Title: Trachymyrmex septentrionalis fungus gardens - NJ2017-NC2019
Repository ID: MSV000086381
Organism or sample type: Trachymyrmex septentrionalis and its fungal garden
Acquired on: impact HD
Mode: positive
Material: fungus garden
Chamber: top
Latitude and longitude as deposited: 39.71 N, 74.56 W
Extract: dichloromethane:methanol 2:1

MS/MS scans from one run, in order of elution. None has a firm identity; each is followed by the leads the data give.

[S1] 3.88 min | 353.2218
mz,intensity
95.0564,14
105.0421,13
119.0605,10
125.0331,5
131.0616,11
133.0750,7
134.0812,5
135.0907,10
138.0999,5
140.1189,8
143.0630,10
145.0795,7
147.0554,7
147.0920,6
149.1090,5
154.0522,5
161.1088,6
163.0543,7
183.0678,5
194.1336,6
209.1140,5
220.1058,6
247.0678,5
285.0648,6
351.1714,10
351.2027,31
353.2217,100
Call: By mass alone: 147.0920 C9H11N2+, 134.0812 C5H12NO3+, 119.0605 C7H7N2+. Formula: undetermined. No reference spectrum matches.

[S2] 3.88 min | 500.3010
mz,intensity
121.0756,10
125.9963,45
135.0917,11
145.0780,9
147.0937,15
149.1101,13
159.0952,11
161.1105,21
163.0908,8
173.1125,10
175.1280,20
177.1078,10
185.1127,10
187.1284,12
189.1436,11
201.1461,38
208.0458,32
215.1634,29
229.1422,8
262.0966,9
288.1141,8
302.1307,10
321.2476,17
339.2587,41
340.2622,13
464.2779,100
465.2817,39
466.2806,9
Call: Neutral losses: 2 H2O to 464.2779. By mass alone: 135.0917 C8H11N2+, 121.0756 C7H9N2+. Formula: undetermined. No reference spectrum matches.

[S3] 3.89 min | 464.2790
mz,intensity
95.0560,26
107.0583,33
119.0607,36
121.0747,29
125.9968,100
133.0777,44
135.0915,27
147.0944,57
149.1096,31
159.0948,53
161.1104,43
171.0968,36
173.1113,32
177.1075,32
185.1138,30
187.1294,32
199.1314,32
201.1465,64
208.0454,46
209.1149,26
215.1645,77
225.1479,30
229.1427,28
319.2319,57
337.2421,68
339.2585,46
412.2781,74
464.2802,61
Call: By mass alone: 135.0915 C8H11N2+, 119.0607 C7H7N2+. Formula: undetermined. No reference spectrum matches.

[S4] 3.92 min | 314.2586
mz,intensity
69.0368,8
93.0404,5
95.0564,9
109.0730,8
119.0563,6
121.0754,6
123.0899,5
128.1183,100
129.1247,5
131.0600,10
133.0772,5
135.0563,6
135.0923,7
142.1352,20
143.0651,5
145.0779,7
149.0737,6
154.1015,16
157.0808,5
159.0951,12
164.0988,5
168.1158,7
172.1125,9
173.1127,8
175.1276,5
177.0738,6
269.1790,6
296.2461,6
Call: By mass alone: 172.1125 C12H14N+, 131.0600 C8H7N2+, 128.1183 C6H14N3+. Formula: undetermined. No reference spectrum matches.

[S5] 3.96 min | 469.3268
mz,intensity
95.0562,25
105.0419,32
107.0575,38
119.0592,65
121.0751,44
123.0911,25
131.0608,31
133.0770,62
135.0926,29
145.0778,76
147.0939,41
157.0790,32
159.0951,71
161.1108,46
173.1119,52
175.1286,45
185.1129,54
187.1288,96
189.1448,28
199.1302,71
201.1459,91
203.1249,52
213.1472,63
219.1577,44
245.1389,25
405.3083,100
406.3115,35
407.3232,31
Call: By mass alone: 131.0608 C8H7N2+. Formula: undetermined. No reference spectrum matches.

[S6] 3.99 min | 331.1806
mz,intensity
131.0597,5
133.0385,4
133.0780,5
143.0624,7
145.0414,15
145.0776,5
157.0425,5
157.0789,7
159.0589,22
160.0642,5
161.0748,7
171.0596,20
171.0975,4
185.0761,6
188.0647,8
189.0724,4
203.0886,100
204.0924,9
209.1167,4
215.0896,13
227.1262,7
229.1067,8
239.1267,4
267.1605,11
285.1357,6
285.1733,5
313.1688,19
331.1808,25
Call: Neutral losses: H2O to 313.1688. Ranked ion formulas (unconfirmed): C14H27N4O3S+, score 0.68. Top candidate: [M+H]+ of C14H26N4O3S. If C14H27N4O3S+: fragments: 313.1688 C14H25N4O2S+, 209.1167 C12H17O3+, 189.0724 C12H13S+, 171.0596 C7H11N2OS+, 161.0748 C6H13N2OS+, 159.0589 C6H11N2OS+, 157.0789 C7H13N2S+, 157.0425 C6H9N2OS+, 131.0597 C8H7N2+. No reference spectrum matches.

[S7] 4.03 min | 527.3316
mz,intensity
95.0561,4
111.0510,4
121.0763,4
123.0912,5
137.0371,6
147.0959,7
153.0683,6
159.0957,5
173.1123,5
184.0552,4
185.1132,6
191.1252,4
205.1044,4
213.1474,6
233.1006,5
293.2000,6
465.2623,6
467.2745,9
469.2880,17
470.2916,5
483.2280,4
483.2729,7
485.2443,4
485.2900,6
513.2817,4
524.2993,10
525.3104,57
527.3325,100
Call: By mass alone: 123.0912 C7H11N2+, 121.0763 C7H9N2+. Formula: undetermined. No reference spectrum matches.

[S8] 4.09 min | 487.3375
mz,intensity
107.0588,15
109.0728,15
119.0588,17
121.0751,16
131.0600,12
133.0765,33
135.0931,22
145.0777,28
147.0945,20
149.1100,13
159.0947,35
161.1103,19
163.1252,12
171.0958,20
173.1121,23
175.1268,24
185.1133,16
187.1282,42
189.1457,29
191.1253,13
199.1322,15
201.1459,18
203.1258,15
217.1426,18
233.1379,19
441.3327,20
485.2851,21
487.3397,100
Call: By mass alone: 133.0765 C8H9N2+, 131.0600 C8H7N2+. Formula: undetermined. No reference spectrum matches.

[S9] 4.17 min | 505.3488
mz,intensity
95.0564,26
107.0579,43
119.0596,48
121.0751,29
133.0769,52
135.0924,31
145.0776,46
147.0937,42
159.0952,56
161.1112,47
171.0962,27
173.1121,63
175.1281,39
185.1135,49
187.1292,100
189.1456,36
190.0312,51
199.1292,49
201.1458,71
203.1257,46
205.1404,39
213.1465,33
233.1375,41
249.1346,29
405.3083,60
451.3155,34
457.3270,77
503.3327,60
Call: Neutral losses: 3 H2O to 451.3155. Formula: undetermined. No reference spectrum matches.

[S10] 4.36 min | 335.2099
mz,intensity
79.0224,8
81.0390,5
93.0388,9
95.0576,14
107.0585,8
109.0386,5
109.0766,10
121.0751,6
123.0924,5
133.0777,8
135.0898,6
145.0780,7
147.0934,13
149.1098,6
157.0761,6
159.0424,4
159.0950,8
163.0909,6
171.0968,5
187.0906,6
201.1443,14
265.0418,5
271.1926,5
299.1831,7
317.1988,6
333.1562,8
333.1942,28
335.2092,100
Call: Neutral losses: H2O to 317.1988, CH2O2 + H2O to 271.1926. By mass alone: 157.0761 C10H9N2+. Formula: undetermined. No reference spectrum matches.

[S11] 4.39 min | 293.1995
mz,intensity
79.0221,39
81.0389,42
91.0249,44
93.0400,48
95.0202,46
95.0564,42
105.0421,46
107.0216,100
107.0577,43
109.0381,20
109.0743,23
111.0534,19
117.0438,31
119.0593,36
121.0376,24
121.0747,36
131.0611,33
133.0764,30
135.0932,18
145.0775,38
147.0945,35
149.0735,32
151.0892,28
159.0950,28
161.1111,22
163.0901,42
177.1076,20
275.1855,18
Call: By mass alone: 133.0764 C8H9N2+. Formula: undetermined. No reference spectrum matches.

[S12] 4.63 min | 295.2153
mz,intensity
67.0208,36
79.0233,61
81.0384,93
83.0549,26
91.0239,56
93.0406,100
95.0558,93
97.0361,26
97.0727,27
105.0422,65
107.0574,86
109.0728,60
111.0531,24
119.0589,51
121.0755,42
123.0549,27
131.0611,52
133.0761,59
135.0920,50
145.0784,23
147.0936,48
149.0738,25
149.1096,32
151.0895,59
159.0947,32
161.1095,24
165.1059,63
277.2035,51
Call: Neutral losses: H2O to 277.2035. By mass alone: 135.0920 C8H11N2+, 133.0761 C8H9N2+, 121.0755 C7H9N2+. Formula: undetermined. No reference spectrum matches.

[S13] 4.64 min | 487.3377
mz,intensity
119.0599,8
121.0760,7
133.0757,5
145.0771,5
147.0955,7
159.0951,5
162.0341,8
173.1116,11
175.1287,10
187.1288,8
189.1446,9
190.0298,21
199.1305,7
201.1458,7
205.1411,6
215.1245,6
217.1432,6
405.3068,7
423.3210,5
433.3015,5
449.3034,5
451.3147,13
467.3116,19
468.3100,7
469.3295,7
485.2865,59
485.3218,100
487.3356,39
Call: Neutral losses: 2 H2O to 451.3147. By mass alone: 133.0757 C8H9N2+, 121.0760 C7H9N2+, 119.0599 C7H7N2+. Formula: undetermined. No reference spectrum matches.

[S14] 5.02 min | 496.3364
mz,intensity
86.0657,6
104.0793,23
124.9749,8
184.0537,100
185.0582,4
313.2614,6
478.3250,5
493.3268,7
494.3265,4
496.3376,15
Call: Ranked ion formulas (unconfirmed): C30H46N3OS+, score 0.14. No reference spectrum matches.

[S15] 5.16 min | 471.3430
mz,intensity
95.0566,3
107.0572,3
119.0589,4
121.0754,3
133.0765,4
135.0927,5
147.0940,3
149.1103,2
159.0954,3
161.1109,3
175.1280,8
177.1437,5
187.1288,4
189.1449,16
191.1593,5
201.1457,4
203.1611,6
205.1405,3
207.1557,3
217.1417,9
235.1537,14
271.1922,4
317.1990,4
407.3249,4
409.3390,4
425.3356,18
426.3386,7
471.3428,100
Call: Neutral losses: CH2O2 to 425.3356, CH2O2 + H2O to 407.3249. Formula: undetermined. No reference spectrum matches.

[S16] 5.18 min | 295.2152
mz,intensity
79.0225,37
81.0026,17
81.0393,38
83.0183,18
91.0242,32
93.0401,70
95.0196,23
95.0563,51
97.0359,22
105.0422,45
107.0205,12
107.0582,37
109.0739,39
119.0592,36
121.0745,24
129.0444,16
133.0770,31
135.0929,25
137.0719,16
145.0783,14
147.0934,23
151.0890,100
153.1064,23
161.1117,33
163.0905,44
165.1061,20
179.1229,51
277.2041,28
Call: Neutral losses: H2O to 277.2041. By mass alone: 129.0444 C8H5N2+. Formula: undetermined. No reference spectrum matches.

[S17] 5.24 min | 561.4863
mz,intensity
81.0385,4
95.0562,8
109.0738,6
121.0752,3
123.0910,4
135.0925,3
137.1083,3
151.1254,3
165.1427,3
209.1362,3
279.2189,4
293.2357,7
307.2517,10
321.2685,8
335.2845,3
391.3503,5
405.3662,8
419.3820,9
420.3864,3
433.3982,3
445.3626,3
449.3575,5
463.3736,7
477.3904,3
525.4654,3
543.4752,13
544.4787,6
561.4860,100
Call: Neutral losses: H2O to 543.4752. Formula: undetermined. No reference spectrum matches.

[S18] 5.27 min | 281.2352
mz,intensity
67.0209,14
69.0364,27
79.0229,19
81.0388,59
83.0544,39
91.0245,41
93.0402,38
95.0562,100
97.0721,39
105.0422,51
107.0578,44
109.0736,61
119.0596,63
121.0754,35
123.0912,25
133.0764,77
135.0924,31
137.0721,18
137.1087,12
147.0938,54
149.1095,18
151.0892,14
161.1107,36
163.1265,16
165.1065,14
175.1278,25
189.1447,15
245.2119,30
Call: Formula: undetermined. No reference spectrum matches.

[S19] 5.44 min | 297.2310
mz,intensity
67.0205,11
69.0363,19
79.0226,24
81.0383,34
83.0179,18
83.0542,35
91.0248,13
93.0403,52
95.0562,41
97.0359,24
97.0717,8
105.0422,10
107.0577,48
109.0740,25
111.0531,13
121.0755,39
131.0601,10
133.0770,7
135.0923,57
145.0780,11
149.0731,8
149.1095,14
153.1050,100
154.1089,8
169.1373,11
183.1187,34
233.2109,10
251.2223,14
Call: By mass alone: 131.0601 C8H7N2+. Formula: undetermined. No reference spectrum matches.
